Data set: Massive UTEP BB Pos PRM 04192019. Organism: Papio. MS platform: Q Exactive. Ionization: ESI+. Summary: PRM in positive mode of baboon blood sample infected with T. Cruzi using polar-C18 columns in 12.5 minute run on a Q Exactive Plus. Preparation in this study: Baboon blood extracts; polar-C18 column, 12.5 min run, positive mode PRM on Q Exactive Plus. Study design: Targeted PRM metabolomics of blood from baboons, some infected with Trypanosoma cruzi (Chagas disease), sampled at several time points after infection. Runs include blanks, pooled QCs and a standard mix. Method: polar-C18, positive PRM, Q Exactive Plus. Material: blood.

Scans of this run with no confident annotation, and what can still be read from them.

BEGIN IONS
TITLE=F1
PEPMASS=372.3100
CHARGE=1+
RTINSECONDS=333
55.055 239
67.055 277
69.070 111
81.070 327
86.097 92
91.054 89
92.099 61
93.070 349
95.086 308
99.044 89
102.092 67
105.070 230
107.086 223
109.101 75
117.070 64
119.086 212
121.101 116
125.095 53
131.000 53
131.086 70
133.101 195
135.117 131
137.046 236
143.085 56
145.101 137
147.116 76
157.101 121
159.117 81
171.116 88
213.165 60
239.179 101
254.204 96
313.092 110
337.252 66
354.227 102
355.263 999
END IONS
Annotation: Composition C21H42NO4+; not identified further. This scan alone may not settle the call. Confidence 0.91.
Peak assignments: 171.116 C13H15+; 159.117 C12H15+; 157.101 C12H13+; 147.116 C11H15+; 145.101 C11H13+; 143.085 C11H11+; 135.117 C10H15+; 133.101 C10H13+; 131.086 C10H11+; 125.095 C8H13O+; 121.101 C9H13+; 119.086 C9H11+; 117.070 C9H9+; 109.101 C8H13+; 107.086 C8H11+; 105.070 C8H9+; 102.092 C5H12NO+; 99.044 C5H7O2+; 95.086 C7H11+; 93.070 C7H9+; 91.054 C7H7+; 86.097 C5H12N+; 81.070 C6H9+; 69.070 C5H9+; 67.055 C5H7+; 55.055 C4H7+

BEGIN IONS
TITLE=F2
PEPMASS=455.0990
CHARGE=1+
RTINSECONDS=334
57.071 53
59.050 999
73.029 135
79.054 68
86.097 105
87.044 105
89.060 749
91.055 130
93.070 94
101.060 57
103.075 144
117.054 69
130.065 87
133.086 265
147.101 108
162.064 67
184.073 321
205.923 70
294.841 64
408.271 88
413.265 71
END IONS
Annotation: Low-mass fragments fit 117.054 C5H9O3+, 93.070 C7H9+, 91.055 C7H7+, 89.060 C4H9O2+, 87.044 C4H7O2+, 86.097 C5H12N+, 79.054 C6H7+, 73.029 C3H5O2+, 59.050 C3H7O+, 57.071 C4H9+.

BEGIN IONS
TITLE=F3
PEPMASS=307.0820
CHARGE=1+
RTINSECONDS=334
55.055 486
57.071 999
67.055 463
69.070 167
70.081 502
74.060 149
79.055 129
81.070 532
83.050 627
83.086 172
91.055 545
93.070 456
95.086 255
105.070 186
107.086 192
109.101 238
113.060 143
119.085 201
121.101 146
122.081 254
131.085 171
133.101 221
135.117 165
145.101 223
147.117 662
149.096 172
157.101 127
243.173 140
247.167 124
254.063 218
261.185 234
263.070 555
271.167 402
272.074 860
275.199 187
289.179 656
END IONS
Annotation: Ion formula probably C16H11N4O3+. The call may need more than this one scan.
